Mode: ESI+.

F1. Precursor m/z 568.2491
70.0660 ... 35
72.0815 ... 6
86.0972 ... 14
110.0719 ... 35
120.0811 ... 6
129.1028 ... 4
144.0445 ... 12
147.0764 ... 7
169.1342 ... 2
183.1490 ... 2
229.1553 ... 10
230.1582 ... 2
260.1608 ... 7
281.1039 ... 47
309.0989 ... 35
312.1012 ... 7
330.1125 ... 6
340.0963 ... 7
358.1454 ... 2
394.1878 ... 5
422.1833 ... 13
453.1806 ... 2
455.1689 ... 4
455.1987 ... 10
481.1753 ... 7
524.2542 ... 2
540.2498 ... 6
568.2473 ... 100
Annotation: Low-mass fragments fit 144.0445 C9H6NO+, 129.1028 C6H13N2O+, 120.0811 C8H10N+, 110.0719 C5H8N3+, 86.0972 C5H12N+, 72.0815 C4H10N+. No formula scored well. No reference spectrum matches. RT = 559 s

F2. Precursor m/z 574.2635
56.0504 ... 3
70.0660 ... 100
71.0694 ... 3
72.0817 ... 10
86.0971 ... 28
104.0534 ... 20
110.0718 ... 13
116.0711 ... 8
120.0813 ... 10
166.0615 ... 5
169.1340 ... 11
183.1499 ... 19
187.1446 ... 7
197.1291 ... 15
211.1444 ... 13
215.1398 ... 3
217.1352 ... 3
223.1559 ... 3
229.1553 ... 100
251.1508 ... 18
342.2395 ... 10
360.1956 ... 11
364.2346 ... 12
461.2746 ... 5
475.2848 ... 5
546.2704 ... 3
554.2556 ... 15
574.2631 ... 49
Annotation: Low-mass fragments fit 169.1340 C9H17N2O+, 120.0813 C8H10N+, 116.0711 C5H10NO2+, 110.0718 C5H8N3+, 86.0971 C5H12N+. No formula scored well. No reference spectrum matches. RT = 559 s

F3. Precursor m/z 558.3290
70.0660 ... 98 = C4H8N+
72.0816 ... 8 = C4H10N+
86.0972 ... 6 = C5H12N+
98.0608 ... 3
120.0815 ... 4
126.0556 ... 6 = C6H8NO2+
136.0763 ... 3
155.0817 ... 5 = C7H11N2O2+
167.1184 ... 3
171.1495 ... 5 = C9H19N2O+
183.1500 ... 3
195.1135 ... 6 = C10H15N2O2+
199.1449 ... 3
203.1221 ... 4
215.1396 ... 12 = C10H19N2O3+
229.1553 ... 6 = C11H21N2O3+
230.1145 ... 4 = C9H16N3O4+
231.1175 ... 3
235.1200 ... 3
245.1295 ... 3
263.1396 ... 62 = C14H19N2O3+
358.1746 ... 3
360.1925 ... 100 = C19H26N3O4+
Annotation: Tentatively CC(C)C(N)C(=O)NC(C(=O)N1CCCC1C(=O)N1CCCC1C(=O)NC(Cc1ccccc1)C(=O)O)C(C)C or a related isomer (C29H43N5O6, [M+H]+). (p = 0.64). RT = 560 s.
Chance of each structure for C29H43N5O6 [M+H]+: CC(C)C(N)C(=O)NC(C(=O)N1CCCC1C(=O)N1CCCC1C(=O)NC(Cc1ccccc1)C(=O)O)C(C)C (0.64); other (0.36)

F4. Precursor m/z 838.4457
70.0660 ... 100 = C4H8N+
86.0971 ... 3
94.9496 ... 2
120.0813 ... 4
127.0871 ... 8 = C6H11N2O+
138.1279 ... 3
155.0819 ... 72 = C7H11N2O2+
183.1499 ... 80 = C10H19N2O+
211.1448 ... 4 = C11H19N2O2+
213.0875 ... 4 = C9H13N2O4+
217.1340 ... 21 = C13H17N2O+
229.1556 ... 5 = C11H21N2O3+
230.1141 ... 66 = C9H16N3O4+
240.1717 ... 18 = C12H22N3O2+
245.1290 ... 19 = C14H17N2O2+
252.1349 ... 37 = C12H18N3O3+
284.1243 ... 4
287.7718 ... 3
302.1501 ... 3
337.2243 ... 93 = C17H29N4O3+
358.1224 ... 3
365.2192 ... 53
399.2060 ... 4
434.2762 ... 3
467.2674 ... 3
594.3263 ... 39 = C27H44N7O8+
609.3428 ... 10
838.4487 ... 33 = C41H60N9O10+ precursor
Annotation: Tentatively CCC(C)C(NC(=O)C1CCCN1C(=O)CNC(=O)C1CCCN1C(=O)C(Cc1ccccc1)NC(=O)C1CCCN1)C(=O)N1CCCC1C(=O)NC(CC(N)=O)C(=O)O or a related isomer (C41H59N9O10, [M+H]+). (p = 0.51). RT = 560 s.
Chance of each structure for C41H59N9O10 [M+H]+: CCC(C)C(NC(=O)C1CCCN1C(=O)CNC(=O)C1CCCN1C(=O)C(Cc1ccccc1)NC(=O)C1CCCN1)C(=O)N1CCCC1C(=O)NC(CC(N)=O)C(=O)O (0.42); CC(C)CC(NC(=O)C1CCCN1C(=O)CNC(=O)C1CCCN1C(=O)C(Cc1ccccc1)NC(=O)C1CCCN1)C(=O)N1CCCC1C(=O)NC(CC(N)=O)C(=O)O (in silico) (0.03); other (0.55)

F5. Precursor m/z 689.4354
70.0660 ... 41 = C4H8N+
86.0972 ... 7 = C5H12N+
110.0719 ... 43 = C5H8N3+
138.0666 ... 5 = C6H8N3O+
178.1344 ... 13 = C10H16N3+
183.1497 ... 13 = C10H19N2O+
206.1297 ... 3
211.1446 ... 8 = C11H19N2O2+
223.1559 ... 36 = C11H19N4O+
229.1553 ... 100 = C11H21N2O3+
251.1508 ... 43
342.2398 ... 3
439.2928 ... 15 = C22H39N4O5+
461.2883 ... 9 = C23H37N6O4+
689.4363 ... 19 = C34H57N8O7+ precursor
Annotation: Tentatively CC(C)CC(NC(=O)C1CCCN1C(=O)C(CC(C)C)NC(=O)C1CCCN1C(=O)C(CC(C)C)NC(=O)C(N)Cc1cnc[nH]1)C(=O)O or a related isomer (C34H56N8O7, [M+H]+). (p = 0.51). RT = 560 s.
Chance of each structure for C34H56N8O7 [M+H]+: CC(C)CC(NC(=O)C1CCCN1C(=O)C(CC(C)C)NC(=O)C1CCCN1C(=O)C(CC(C)C)NC(=O)C(N)Cc1cnc[nH]1)C(=O)O (0.31); CC(C)CC(N)C(=O)NC(Cc1cnc[nH]1)C(=O)NC(CC(C)C)C(=O)N1CCCC1C(=O)NC(CC(C)C)C(=O)N1CCCC1C(=O)O (0.04); other (0.65)

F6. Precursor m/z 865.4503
70.0660 ... 100 = C4H8N+
72.0816 ... 6 = C4H10N+
74.0608 ... 4 = C3H8NO+
86.0972 ... 22 = C5H12N+
126.0555 ... 5 = C6H8NO2+
167.1184 ... 4 = C9H15N2O+
171.1133 ... 8 = C8H15N2O2+
181.0977 ... 16
183.1494 ... 5 = C10H19N2O+
195.1134 ... 6
199.1084 ... 8
211.1447 ... 5
252.1350 ... 4 = C12H18N3O3+
268.1662 ... 14 = C13H22N3O3+
278.1506 ... 57 = C14H20N3O3+
296.1611 ... 20 = C14H22N3O4+
323.2083 ... 4
349.2241 ... 6
367.2343 ... 5
377.2195 ... 9 = C19H29N4O4+
391.2350 ... 16
395.2295 ... 6
419.2302 ... 10
526.2709 ... 7
544.2815 ... 35
599.3203 ... 27
617.3301 ... 8
698.3880 ... 13
Annotation: Best ion formula, uncertain: C40H65N8O11S+. (p = 0.77). RT = 561 s

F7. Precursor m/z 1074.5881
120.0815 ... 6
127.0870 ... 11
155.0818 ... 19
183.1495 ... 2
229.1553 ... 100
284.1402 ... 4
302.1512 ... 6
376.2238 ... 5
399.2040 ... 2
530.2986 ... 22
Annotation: Low-mass fragments fit 155.0818 C7H11N2O2+, 127.0870 C6H11N2O+, 120.0815 C8H10N+. No formula scored well. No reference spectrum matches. RT = 561 s

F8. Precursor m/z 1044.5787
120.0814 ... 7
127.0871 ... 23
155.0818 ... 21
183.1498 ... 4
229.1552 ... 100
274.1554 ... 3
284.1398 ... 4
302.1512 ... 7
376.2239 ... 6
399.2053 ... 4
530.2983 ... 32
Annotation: Low-mass fragments fit 155.0818 C7H11N2O2+, 127.0871 C6H11N2O+, 120.0814 C8H10N+. No formula scored well. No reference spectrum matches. RT = 561 s

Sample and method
Sample origin: Pseudomonas donghuensis
MS platform: Q Exactive
Study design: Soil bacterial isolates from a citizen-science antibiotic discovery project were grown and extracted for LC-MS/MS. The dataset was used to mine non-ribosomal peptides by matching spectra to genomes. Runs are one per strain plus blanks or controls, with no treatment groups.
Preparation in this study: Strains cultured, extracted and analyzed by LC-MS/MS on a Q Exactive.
Sample: strain: HYS
Study: Tiny Earth JGI strains Batch 1
Keywords: Tiny Earth, JGI, Antibiotic Discovery
